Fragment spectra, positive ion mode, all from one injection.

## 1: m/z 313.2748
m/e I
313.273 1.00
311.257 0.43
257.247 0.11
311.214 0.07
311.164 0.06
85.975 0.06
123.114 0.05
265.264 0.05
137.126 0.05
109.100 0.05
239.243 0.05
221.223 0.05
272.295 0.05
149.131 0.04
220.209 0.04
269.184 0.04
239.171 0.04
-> Tentative composition C19H37O3+. May be an in-source fragment. RT 12.5 min.

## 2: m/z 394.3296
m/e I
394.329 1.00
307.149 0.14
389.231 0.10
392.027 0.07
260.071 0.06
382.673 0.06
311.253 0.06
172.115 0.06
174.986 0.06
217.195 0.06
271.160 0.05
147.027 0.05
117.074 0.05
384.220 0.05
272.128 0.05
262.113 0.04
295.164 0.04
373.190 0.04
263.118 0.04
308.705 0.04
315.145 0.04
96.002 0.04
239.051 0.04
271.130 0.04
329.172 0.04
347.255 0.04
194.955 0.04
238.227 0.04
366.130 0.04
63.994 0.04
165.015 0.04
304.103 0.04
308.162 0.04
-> Tentative composition C22H45NNaO3+. This ion alone may not settle the call. RT 8.0 min.

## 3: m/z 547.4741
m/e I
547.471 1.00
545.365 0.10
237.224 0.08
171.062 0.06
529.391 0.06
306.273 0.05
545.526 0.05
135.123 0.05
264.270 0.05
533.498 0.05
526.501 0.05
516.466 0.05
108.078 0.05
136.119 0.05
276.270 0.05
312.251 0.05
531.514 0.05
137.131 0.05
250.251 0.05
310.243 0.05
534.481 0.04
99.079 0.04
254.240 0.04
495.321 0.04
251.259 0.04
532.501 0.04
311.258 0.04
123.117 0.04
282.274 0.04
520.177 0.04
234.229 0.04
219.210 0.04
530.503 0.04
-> Tentative composition C35H63O4+. This ion alone may not settle the call. RT 11.7 min.

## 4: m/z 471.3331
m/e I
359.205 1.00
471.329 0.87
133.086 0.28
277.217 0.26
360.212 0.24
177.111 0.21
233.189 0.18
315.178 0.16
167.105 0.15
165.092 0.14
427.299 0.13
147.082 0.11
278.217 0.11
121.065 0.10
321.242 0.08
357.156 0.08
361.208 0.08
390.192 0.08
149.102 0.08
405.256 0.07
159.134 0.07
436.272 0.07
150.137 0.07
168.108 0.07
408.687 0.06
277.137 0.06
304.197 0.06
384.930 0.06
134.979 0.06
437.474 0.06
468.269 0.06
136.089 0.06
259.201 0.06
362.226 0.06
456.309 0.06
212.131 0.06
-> Tentative composition C26H47O7+. This ion alone may not settle the call. RT 5.6 min.
Peaks: 121.065 = C8H9O+; 147.082 = C10H11O+; 165.092 = C10H13O2+; 167.105 = C10H15O2+; 233.189 = C16H25O+; 277.217 = C18H29O2+; 315.178 = C16H27O6+; 321.242 = C20H33O3+; 359.205 = C18H31O7+; 471.329 = C26H47O7+ (precursor)

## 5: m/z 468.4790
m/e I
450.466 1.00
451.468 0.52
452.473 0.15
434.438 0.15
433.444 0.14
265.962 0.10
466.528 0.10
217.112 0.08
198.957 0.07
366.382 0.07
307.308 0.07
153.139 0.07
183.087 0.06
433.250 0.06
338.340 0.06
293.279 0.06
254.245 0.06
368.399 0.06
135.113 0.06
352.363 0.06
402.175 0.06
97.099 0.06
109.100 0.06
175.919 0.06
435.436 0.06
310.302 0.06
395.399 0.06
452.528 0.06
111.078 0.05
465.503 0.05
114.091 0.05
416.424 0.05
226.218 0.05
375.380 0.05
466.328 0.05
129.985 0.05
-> Tentative composition C30H62NO2+. RT 12.0 min.
Peaks: 97.099 = C7H13+; 109.100 = C8H13+; 114.091 = C6H12NO+; 226.218 = C14H28NO+; 254.245 = C16H32NO+; 338.340 = C22H44NO+; 416.424 = C29H54N+ loss of CH8O2; 433.444 = C30H57O+ loss of H2O + NH3; 434.438 = C29H56NO+ loss of CH6O; 450.466 = C30H60NO+ loss of H2O

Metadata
Organism: Cyanobacteria
Instrument: maXis
Preparation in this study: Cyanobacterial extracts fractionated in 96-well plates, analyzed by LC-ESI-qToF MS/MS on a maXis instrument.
Sample: method: LC-ESI-qToF MS/MS, maXis
Dataset: Cyanobacteria
